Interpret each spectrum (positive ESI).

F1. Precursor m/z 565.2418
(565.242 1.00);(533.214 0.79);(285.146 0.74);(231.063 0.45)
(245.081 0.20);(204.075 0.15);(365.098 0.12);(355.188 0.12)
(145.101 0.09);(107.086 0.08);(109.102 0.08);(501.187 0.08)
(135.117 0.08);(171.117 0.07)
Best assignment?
Low-mass fragments fit 171.117 C13H15+, 145.101 C11H13+, 135.117 C10H15+, 109.102 C8H13+, 107.086 C8H11+. Candidate ion formulas, none certain: C30H38NaO9+ (92% of fragment height). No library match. RT = 7.8 min

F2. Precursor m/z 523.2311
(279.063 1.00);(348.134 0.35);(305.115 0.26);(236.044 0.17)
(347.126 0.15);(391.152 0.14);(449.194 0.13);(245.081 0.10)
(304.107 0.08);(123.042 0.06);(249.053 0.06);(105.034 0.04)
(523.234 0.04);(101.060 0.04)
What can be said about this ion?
Ion formula probably C28H36NaO8+. A better scan would help confirm this. (p = 0.69). RT = 7.9 min.
Peaks:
523.234 C28H36NaO8+ (precursor)
391.152 C22H24NaO5+
348.134 C20H21NaO4+•
347.126 C20H20NaO4+
305.115 C18H18NaO3+
279.063 C15H12NaO4+
249.053 C14H10NaO3+
245.081 C14H13O4+
236.044 C13H9NaO3+•
123.042 C5H8NaO2+
105.034 C7H5O+

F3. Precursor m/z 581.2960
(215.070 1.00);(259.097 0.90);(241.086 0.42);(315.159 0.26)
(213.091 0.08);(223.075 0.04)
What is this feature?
Candidate ion formulas, none certain: C30H45O11+ (100% of fragment height). If C30H45O11+: assigned ions: 315.159 C19H23O4+, 259.097 C15H15O4+, 241.086 C15H13O3+, 215.070 C13H11O3+, 213.091 C14H13O2+. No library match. RT = 7.7 min

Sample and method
Organism or sample type: Hypericum kalmianum
MS platform: Orbitrap Fusion
Study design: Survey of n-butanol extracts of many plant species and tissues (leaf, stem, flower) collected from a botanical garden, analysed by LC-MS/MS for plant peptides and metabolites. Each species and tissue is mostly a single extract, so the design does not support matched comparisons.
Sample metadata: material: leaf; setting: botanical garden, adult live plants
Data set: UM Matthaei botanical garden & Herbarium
